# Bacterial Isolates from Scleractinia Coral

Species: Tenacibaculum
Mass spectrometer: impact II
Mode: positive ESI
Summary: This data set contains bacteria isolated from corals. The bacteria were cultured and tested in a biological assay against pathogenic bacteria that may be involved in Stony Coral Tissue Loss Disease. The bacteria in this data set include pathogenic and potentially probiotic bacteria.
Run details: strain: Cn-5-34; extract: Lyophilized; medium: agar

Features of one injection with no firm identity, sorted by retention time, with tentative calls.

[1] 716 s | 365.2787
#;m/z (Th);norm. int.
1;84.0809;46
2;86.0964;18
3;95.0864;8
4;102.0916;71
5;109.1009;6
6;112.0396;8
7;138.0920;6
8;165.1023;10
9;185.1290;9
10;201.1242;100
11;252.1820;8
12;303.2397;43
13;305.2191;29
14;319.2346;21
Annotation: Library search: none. Tentative formulas, best first: C21H37N2O3+, score 0.38. Fragments with one fitting formula: 138.0920 C8H12NO+, 112.0396 C5H6NO2+, 109.1009 C8H13+, 102.0916 C5H12NO+, 95.0864 C7H11+, 86.0964 C5H12N+, 84.0809 C5H10N+.

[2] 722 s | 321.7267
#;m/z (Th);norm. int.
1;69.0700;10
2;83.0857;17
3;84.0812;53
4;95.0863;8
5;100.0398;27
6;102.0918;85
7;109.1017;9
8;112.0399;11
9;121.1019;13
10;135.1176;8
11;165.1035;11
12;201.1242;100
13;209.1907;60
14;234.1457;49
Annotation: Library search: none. No confident formula. Fragments with one fitting formula: 121.1019 C9H13+, 112.0399 C5H6NO2+, 109.1017 C8H13+, 102.0918 C5H12NO+, 100.0398 C4H6NO2+, 95.0863 C7H11+, 84.0812 C5H10N+, 83.0857 C6H11+, 69.0700 C5H9+.

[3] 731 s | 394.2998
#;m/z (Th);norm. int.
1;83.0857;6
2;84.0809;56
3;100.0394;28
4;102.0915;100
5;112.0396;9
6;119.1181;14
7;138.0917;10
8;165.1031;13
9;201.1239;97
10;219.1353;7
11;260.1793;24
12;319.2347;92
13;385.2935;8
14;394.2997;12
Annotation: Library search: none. No confident formula. Fragments with one fitting formula: 138.0917 C8H12NO+, 119.1181 C5H15N2O+, 112.0396 C5H6NO2+, 100.0394 C4H6NO2+, 84.0809 C5H10N+, 83.0857 C6H11+.

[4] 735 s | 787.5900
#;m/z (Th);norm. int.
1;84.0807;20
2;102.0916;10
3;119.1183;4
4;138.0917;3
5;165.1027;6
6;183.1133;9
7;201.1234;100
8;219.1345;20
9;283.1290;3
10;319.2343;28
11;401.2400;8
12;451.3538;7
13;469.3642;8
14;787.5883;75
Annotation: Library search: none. No confident formula. Fragments with one fitting formula: 102.0916 C5H12NO+, 84.0807 C5H10N+.

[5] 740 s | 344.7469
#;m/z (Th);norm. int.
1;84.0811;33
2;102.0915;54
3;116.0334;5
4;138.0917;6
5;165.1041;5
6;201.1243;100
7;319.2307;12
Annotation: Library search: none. No confident formula. Fragments with one fitting formula: 138.0917 C8H12NO+, 84.0811 C5H10N+.

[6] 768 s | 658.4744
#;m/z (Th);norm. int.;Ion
1;84.0805;22;C5H10N+
2;102.0912;29;C5H12NO+
3;165.1021;16;
4;201.1237;100;
5;202.1264;16;
6;223.2055;12;C15H27O+
7;234.1443;41;C9H20N3O4+
8;326.3049;23;C20H40NO2+
9;423.3203;42;C24H43N2O4+
10;425.3357;57;
11;426.3387;13;
12;625.4503;15;
13;656.4567;34;
14;658.4720;64;C33H64N5O8+ (precursor)
Annotation: Tentatively Tenacibactin M, CC(C)CCCCCCCCCCCC(=O)N(O)CCCCCNC(=O)CCC(=O)N(O)CCCCCNC(=O)CCC(=O)NO or a related isomer (C33H63N5O8, [M+H]+). Confidence 0.51.
Chance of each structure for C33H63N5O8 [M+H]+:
  Tenacibactin M, CC(C)CCCCCCCCCCCC(=O)N(O)CCCCCNC(=O)CCC(=O)N(O)CCCCCNC(=O)CCC(=O)NO 35%
  other 65%

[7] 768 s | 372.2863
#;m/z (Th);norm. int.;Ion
1;83.0854;7;C6H11+
2;84.0806;63;C5H10N+
3;102.0914;95;C5H12NO+
4;112.0393;11;C5H6NO2+
5;135.1171;5;C10H15+
6;138.0906;7;C8H12NO+
7;154.0867;12;C8H12NO2+
8;183.1129;8;C9H15N2O2+
9;201.1231;100;
10;223.2053;20;C15H27O+
11;319.2333;76;
Annotation: Tentative composition C19H38N3O4+. Confidence 0.56.

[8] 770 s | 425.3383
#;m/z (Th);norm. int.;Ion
1;84.0808;17;C5H10N+
2;102.0910;31;C5H12NO+
3;112.0397;5;C5H6NO2+
4;165.1035;6;
5;201.1233;100;
6;326.3063;6;C20H40NO2+
7;425.3362;24;C24H45N2O4+ (precursor)
Annotation: Tentative composition C24H45N2O4+. Confidence 0.51.

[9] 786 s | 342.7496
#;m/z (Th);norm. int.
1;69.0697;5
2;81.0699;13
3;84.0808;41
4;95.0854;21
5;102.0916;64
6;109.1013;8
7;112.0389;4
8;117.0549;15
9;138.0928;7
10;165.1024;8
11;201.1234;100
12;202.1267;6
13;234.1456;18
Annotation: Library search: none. No confident formula. Fragments with one fitting formula: 117.0549 C5H9O3+, 109.1013 C8H13+, 102.0916 C5H12NO+, 95.0854 C7H11+, 84.0808 C5H10N+, 81.0699 C6H9+, 69.0697 C5H9+.

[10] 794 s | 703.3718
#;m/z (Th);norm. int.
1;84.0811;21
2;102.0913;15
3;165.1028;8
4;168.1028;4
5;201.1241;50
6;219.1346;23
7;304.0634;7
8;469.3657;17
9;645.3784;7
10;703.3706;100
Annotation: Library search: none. No confident formula. Fragments with one fitting formula: 168.1028 C9H14NO2+, 84.0811 C5H10N+.

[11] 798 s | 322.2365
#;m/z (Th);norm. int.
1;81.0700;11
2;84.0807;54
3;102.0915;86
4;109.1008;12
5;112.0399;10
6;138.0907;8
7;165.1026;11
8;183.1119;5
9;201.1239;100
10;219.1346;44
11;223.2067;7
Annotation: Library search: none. No confident formula. Fragments with one fitting formula: 112.0399 C5H6NO2+, 109.1008 C8H13+, 84.0807 C5H10N+, 81.0700 C6H9+.

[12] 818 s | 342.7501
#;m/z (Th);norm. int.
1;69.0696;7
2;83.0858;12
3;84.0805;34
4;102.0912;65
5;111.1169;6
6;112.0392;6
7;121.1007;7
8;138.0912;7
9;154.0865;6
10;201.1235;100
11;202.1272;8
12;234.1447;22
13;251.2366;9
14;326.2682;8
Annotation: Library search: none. No confident formula. Fragments with one fitting formula: 121.1007 C9H13+, 112.0392 C5H6NO2+, 111.1169 C8H15+, 84.0805 C5H10N+, 83.0858 C6H11+, 69.0696 C5H9+.

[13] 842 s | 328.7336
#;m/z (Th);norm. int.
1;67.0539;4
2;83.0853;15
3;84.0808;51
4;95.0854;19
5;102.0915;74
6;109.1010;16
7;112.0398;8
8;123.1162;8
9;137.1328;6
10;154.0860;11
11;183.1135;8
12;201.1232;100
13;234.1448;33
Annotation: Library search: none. No confident formula. Fragments with one fitting formula: 123.1162 C9H15+, 112.0398 C5H6NO2+, 109.1010 C8H13+, 95.0854 C7H11+, 84.0808 C5H10N+, 83.0853 C6H11+.

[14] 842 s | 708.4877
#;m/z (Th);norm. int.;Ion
1;201.1238;4;
2;420.2226;9;C18H31N5NaO5+
3;690.4763;31;C35H65N5NaO7+
4;708.4866;100;C35H67N5NaO8+ (precursor)
Annotation: Likely formula C35H67N5O8 ([M+Na]+, ion C35H67N5NaO8+). Likely class: Fatty Acyls. This ion alone may not settle the call. Confidence 0.79.

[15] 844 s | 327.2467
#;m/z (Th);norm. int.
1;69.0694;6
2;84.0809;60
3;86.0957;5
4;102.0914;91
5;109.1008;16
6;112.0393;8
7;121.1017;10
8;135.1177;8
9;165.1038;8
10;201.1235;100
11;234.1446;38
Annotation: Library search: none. No confident formula. Fragments with one fitting formula: 135.1177 C10H15+, 121.1017 C9H13+, 112.0393 C5H6NO2+, 109.1008 C8H13+, 84.0809 C5H10N+, 69.0694 C5H9+.

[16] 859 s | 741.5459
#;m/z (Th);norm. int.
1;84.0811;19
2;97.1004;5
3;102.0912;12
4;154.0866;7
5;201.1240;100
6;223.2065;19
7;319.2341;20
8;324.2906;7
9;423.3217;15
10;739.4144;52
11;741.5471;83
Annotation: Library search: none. No confident formula. Fragments with one fitting formula: 154.0866 C8H12NO2+, 84.0811 C5H10N+.

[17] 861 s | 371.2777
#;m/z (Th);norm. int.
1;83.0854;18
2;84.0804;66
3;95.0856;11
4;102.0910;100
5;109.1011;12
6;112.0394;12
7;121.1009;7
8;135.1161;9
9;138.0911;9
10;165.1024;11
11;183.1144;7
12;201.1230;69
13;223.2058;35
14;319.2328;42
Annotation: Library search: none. No confident formula. Fragments with one fitting formula: 135.1161 C10H15+, 121.1009 C9H13+, 112.0394 C5H6NO2+, 109.1011 C8H13+, 95.0856 C7H11+, 84.0804 C5H10N+, 83.0854 C6H11+.

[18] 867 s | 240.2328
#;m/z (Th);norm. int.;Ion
1;72.0442;26;C3H6NO+
2;88.0758;5;C4H10NO+
3;240.2327;100;C15H30NO+ (precursor)
Annotation: Likely formula C15H29NO ([M+H]+, ion C15H30NO+). Confidence 0.86.

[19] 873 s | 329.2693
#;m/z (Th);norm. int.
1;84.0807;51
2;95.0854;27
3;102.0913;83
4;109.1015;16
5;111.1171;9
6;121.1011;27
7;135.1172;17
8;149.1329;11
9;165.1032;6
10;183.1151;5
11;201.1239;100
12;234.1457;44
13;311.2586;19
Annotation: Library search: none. No confident formula. Neutral losses: H2O to 311.2586. Fragments with one fitting formula: 121.1011 C9H13+, 111.1171 C8H15+, 109.1015 C8H13+, 95.0854 C7H11+, 84.0807 C5H10N+.

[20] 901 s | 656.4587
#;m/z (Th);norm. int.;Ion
1;84.0808;25;C5H10N+
2;97.1013;12;C7H13+
3;102.0911;21;C5H12NO+
4;109.1012;11;C8H13+
5;135.1169;10;C10H15+
6;165.1021;14;
7;183.1136;12;C9H15N2O2+
8;201.1233;100;
9;223.2054;20;C15H27O+
10;234.1443;43;C9H20N3O4+
11;324.2892;20;C20H38NO2+
12;423.3207;58;C24H43N2O4+
13;623.4346;12;
14;656.4563;62;C33H62N5O8+ (precursor)
Annotation: Tentatively CC(C)CCCCCCCCCC=CC(=O)N(O)CCCCCNC(=O)CCC(=O)N(O)CCCCCNC(=O)CCC(=O)NO or a related isomer (C33H61N5O8, [M+H]+). Confidence 0.51.
Chance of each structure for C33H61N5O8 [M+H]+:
  CC(C)CCCCCCCCCC=CC(=O)N(O)CCCCCNC(=O)CCC(=O)N(O)CCCCCNC(=O)CCC(=O)NO 38%
  other 62%

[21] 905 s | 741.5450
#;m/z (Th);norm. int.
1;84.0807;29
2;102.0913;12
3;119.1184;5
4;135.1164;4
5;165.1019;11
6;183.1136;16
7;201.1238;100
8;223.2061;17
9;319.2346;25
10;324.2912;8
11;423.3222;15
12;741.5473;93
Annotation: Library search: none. No confident formula. Fragments with one fitting formula: 119.1184 C5H15N2O+, 84.0807 C5H10N+.

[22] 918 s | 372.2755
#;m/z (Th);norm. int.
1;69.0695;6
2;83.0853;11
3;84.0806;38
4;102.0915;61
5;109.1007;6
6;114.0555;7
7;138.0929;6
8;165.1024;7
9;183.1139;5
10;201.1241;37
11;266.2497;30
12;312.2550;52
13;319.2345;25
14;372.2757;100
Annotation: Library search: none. Tentative formulas, best first: C20H38NO5+, score 0.44. Neutral losses: C2H4O2 to 312.2550. Fragments with one fitting formula: 114.0555 C5H8NO2+, 109.1007 C8H13+, 102.0915 C5H12NO+, 84.0806 C5H10N+, 83.0853 C6H11+, 69.0695 C5H9+.

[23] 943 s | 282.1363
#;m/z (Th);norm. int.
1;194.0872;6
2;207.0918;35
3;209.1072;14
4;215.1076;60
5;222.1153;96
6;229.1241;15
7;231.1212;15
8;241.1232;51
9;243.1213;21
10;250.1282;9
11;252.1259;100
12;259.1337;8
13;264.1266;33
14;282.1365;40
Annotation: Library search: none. No confident formula. Neutral losses: H2O to 264.1266, CH2O to 252.1259, C2H4O2 to 222.1153.

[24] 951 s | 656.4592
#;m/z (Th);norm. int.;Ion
1;84.0806;26;C5H10N+
2;97.1013;10;C7H13+
3;102.0913;20;C5H12NO+
4;109.1008;10;C8H13+
5;115.0869;14;C5H11N2O+
6;165.1023;15;
7;183.1123;11;C9H15N2O2+
8;201.1235;100;
9;223.2056;23;C15H27O+
10;234.1449;45;C9H20N3O4+
11;324.2908;22;C20H38NO2+
12;423.3207;60;C24H43N2O4+
13;623.4352;13;
14;656.4572;62;C33H62N5O8+ (precursor)
Annotation: Tentatively CC(C)CCCCCCCCCC=CC(=O)N(O)CCCCCNC(=O)CCC(=O)N(O)CCCCCNC(=O)CCC(=O)NO or a related isomer (C33H61N5O8, [M+H]+). Confidence 0.51.
Chance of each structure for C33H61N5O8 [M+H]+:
  CC(C)CCCCCCCCCC=CC(=O)N(O)CCCCCNC(=O)CCC(=O)N(O)CCCCCNC(=O)CCC(=O)NO 38%
  other 62%

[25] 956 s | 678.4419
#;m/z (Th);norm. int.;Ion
1;81.0701;7;C6H9+
2;84.0809;4;C5H10N+
3;95.0855;6;C7H11+
4;109.1012;8;C8H13+
5;123.1172;5;C9H15+
6;201.1230;13;
7;420.2220;12;C18H31N5NaO5+
8;521.4553;10;
9;523.4706;8;
10;660.4301;21;C33H59N5NaO7+
11;678.4393;100;C33H61N5NaO8+ (precursor)
Annotation: Likely formula C33H61N5O8 ([M+Na]+, ion C33H61N5NaO8+). This ion alone may not settle the call. Confidence 0.72.

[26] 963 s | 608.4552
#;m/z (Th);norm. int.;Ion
1;83.0851;8;C6H11+
2;95.0852;10;C7H11+
3;109.1014;8;C8H13+
4;121.1010;8;C9H13+
5;124.0062;56;C2H6NO3S+
6;152.0374;15;C4H10NO3S+
7;233.2255;4;C17H29+
8;250.2531;73;C17H32N+
9;332.2253;100;C17H34NO3S+
10;350.2362;63;C17H36NO4S+
11;572.4321;24;C32H62NO5S+
12;590.4434;55;C32H64NO6S+
13;608.4540;100;C32H66NO7S+ (precursor)
Annotation: Tentatively RIF-1, CC(C)CCCCCCCCCCC(O)C(=O)NC(CS(=O)(=O)O)C(O)CC(O)CCCCCCCCCC(C)C or a related isomer (C32H65NO7S, [M+H]+). Confidence 0.50.
Chance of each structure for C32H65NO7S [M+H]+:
  RIF-1, CC(C)CCCCCCCCCCC(O)C(=O)NC(CS(=O)(=O)O)C(O)CC(O)CCCCCCCCCC(C)C 38%
  other 62%

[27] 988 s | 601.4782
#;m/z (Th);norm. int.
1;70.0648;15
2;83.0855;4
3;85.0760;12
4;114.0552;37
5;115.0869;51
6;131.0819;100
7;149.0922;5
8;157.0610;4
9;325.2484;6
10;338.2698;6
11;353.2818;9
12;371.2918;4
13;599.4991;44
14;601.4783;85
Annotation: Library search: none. No confident formula. Fragments with one fitting formula: 115.0869 C5H11N2O+, 114.0552 C5H8NO2+, 85.0760 C4H9N2+, 70.0648 C4H8N+.

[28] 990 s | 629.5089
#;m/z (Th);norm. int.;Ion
1;68.0494;3;
2;70.0646;28;C4H8N+
3;85.0758;3;
4;114.0549;11;C5H8NO2+
5;115.0866;100;C5H11N2O+
6;116.0706;27;C5H10NO2+
7;131.0815;24;C5H11N2O2+
8;133.0974;8;C5H13N2O2+
9;159.0771;5;C6H11N2O3+
10;319.2751;5;C20H35N2O+
11;338.2693;16;C20H36NO3+
12;355.2957;5;C20H39N2O3+
13;627.4932;13;
14;629.5085;63;C35H69N2O7+ (precursor)
Annotation: Tentative composition C35H69N2O7+. Confidence 0.51.

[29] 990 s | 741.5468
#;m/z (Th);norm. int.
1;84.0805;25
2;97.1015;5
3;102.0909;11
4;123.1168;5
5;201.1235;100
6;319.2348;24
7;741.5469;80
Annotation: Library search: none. No confident formula. Fragments with one fitting formula: 123.1168 C9H15+, 84.0805 C5H10N+.
